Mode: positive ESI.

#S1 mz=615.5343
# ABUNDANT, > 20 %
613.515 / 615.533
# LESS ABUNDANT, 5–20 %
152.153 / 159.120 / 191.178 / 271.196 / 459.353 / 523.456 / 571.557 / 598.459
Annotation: Tentative composition C40H71O4+. A better scan would help confirm this. Retention 822 s.

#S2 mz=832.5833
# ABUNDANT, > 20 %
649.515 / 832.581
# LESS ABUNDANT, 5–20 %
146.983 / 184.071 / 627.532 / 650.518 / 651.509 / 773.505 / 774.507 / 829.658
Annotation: Tentative composition C46H84NNaO8P+. Likely class: Glycerophospholipids. Confidence 0.77. Retention 826 s.
Annotated peaks: 773.505 C43H75NaO8P+ | 774.507 C42H74NNaO8P+ | 832.581 C46H84NNaO8P+ (precursor)

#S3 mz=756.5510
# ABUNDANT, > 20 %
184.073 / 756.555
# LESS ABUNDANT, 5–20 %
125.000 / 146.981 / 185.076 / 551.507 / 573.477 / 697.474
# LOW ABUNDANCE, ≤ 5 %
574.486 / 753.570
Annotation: Ion C42H79NO8P+, likely [M+H]+ of C42H78NO8P; structure open. Likely class: Glycerophospholipids. Confidence 0.94. Retention 805 s.
Annotated peaks: 125.000 C2H6O4P+ | 184.073 C5H15NO4P+ | 551.507 C35H67O4+ | 697.474 C39H70O8P+ | 756.555 C42H79NO8P+ (precursor)

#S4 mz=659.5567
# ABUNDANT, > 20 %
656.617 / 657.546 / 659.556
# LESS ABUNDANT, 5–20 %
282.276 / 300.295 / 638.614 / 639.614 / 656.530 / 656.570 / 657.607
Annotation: Tentative composition C42H75O5+. A better scan would help confirm this. Retention 808 s.

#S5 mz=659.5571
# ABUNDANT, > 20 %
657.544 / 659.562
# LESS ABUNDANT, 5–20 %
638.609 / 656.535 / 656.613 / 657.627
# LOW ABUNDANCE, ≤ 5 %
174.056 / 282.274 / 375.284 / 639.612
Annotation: Tentative composition C42H75O5+. A better scan would help confirm this. Retention 807 s.

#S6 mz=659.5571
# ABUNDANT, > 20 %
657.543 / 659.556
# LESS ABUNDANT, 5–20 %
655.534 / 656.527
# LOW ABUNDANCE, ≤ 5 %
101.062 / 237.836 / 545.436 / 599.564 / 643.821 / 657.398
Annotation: Tentative composition C42H75O5+. A better scan would help confirm this. Retention 803 s.

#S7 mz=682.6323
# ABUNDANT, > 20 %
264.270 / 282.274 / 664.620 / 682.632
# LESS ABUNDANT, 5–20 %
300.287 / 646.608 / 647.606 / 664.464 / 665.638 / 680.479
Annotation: The ion is C42H84NO5+. Retention 815 s.

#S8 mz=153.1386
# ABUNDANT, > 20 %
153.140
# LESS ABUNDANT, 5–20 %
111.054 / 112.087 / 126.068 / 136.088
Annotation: Tentative composition C9H17N2+. A better scan would help confirm this. Retention 813 s.

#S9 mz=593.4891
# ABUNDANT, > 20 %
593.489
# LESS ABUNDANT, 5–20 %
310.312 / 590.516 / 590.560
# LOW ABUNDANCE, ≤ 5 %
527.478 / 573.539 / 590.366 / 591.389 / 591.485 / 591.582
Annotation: Tentative composition C38H66NaO3+. This ion alone may not settle the call. Retention 802 s.

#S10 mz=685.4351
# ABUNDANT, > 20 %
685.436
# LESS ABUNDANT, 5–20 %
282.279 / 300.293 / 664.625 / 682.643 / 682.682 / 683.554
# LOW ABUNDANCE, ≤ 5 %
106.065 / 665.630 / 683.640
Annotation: Small ions: 106.065 C7H8N+. Retention 828 s.

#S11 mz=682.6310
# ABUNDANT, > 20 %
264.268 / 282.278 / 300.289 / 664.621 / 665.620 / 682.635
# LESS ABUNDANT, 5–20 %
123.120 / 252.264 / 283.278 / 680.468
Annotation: Likely the lipid Cer 42:1;O4 (C42H83NO5, [M+H]+). Retention 814 s.

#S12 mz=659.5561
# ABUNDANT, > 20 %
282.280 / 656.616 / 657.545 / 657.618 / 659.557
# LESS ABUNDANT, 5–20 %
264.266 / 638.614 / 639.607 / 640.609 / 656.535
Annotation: Likely inorganic or metal-containing ion. A better scan would help confirm this. Confidence 0.76. Retention 811 s.

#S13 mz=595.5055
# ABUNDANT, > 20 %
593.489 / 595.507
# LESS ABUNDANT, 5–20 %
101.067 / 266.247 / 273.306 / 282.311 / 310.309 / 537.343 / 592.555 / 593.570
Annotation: Formula candidates: C35H67N2O5+ (score 0.10, explains 43%). Retention 826 s.

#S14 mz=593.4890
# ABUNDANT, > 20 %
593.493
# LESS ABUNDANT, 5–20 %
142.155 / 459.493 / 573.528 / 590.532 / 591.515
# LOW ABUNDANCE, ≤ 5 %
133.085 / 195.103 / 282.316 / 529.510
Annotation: Unknown. Retention 798 s.

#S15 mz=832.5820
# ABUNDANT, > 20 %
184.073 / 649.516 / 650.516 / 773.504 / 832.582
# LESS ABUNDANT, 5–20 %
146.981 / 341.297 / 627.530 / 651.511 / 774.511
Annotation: Tentative composition C46H84NNaO8P+. Likely class: Glycerophospholipids. Confidence 0.61. Retention 819 s.
Annotated peaks: 146.981 C2H5NaO4P+ | 773.504 C43H75NaO8P+ | 774.511 C42H74NNaO8P+ | 832.582 C46H84NNaO8P+ (precursor)

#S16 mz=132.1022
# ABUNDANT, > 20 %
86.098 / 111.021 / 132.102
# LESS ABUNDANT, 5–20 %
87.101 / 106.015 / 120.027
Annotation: Ion C6H14NO2+, likely [M+H]+ of C6H13NO2; structure open. Likely class: Carboxylic acids and derivatives. A better scan would help confirm this. Confidence 0.92. Retention 807 s.
Annotated peaks: 86.098 C5H12N+ | 132.102 C6H14NO2+ (precursor)
Possible structures for C6H13NO2 [M+H]+ (probability): Leucine, CC(C)CC(N)C(=O)O 0.16 | Isoleucine, CCC(C)C(N)C(=O)O 0.04 | something else 0.80

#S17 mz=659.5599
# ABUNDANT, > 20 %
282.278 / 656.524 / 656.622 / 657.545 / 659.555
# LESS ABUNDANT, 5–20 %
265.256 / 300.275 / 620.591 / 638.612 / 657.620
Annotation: Tentative composition C42H75O5+. Retention 810 s.

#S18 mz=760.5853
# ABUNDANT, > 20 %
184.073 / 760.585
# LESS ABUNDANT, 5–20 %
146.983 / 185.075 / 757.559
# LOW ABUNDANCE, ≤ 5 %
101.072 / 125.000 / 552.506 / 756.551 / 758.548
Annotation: Ion C42H83NO8P+, likely [M+H]+ of C42H82NO8P; structure open. Likely class: Glycerophospholipids. Confidence 0.93. Retention 834 s.
Annotated peaks: 125.000 C2H6O4P+ | 146.983 C4H4O4P+ | 184.073 C5H15NO4P+ | 760.585 C42H83NO8P+ (precursor)

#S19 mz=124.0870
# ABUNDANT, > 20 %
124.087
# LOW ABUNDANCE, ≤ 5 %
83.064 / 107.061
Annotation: The ion is C6H10N3+. A better scan would help confirm this. Retention 806 s.

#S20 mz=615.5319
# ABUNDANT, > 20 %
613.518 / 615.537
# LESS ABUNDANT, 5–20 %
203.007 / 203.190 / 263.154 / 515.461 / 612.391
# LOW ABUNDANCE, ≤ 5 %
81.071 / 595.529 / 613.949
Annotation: Tentative composition C40H71O4+. A better scan would help confirm this. Retention 821 s.

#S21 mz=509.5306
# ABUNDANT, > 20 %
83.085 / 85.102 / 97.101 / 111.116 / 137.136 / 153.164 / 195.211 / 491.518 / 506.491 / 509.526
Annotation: Tentative composition C34H69O2+. Confidence 0.60. Retention 804 s.
Annotated peaks: 83.085 C6H11+ | 85.102 C6H13+ | 97.101 C7H13+ | 111.116 C8H15+ | 153.164 C11H21+ | 195.211 C14H27+ | 491.518 C34H67O+ | 509.526 C34H69O2+ (precursor)

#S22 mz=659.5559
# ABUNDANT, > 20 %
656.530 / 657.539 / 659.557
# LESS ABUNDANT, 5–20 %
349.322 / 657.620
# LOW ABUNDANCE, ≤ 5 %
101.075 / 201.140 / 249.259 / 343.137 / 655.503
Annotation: Tentative composition C42H75O5+. A better scan would help confirm this. Retention 799 s.

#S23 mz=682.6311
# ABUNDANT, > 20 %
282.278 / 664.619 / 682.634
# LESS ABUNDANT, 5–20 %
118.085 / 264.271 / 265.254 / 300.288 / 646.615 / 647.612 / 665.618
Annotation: Likely the lipid Cer 42:1;O4 (C42H83NO5, [M+H]+). Confidence 0.74. Retention 813 s.
Annotated peaks: 118.085 C5H12NO2+ | 264.271 C18H34N+ | 265.254 C18H33O+ | 282.278 C18H36NO+ | 300.288 C18H38NO2+ | 646.615 C42H80NO3+ | 664.619 C42H82NO4+ | 682.634 C42H84NO5+ (precursor)

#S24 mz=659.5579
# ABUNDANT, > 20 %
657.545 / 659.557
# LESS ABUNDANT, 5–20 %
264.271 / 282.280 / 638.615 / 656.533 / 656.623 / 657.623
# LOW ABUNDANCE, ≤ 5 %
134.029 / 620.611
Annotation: Tentative composition C42H75O5+. A better scan would help confirm this. Retention 809 s.

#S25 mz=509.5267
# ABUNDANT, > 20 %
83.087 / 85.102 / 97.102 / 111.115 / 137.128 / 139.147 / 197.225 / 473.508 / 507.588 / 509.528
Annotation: Tentative composition C34H69O2+. A better scan would help confirm this. Retention 805 s.

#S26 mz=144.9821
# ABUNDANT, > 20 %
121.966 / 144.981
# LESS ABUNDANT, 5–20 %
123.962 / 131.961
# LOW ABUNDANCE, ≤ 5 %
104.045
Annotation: Likely inorganic or metal-containing ion. Confidence 0.80. Retention 818 s.

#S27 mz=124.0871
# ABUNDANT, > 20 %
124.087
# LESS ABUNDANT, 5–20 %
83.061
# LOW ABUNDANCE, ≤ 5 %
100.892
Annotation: The ion is C6H10N3+. A better scan would help confirm this. Confidence 0.98. Retention 837 s.
Annotated peaks: 83.061 C4H7N2+ | 124.087 C6H10N3+ (precursor)

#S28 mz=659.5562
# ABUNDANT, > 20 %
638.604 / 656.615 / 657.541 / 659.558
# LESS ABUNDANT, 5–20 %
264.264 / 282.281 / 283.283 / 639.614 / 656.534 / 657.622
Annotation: Tentative composition C42H75O5+. A better scan would help confirm this. Retention 814 s.

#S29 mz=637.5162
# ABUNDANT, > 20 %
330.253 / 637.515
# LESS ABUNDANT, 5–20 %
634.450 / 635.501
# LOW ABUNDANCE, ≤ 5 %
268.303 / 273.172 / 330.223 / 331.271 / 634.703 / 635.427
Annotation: No confident match or formula. Retention 813 s.

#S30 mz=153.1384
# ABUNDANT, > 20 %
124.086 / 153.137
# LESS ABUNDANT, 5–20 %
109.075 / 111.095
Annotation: Tentative composition C9H17N2+. Retention 812 s.

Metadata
MS platform: maXis
Run type: blank
Data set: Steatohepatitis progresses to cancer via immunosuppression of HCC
Tags: HCC, NAFLD, NASH
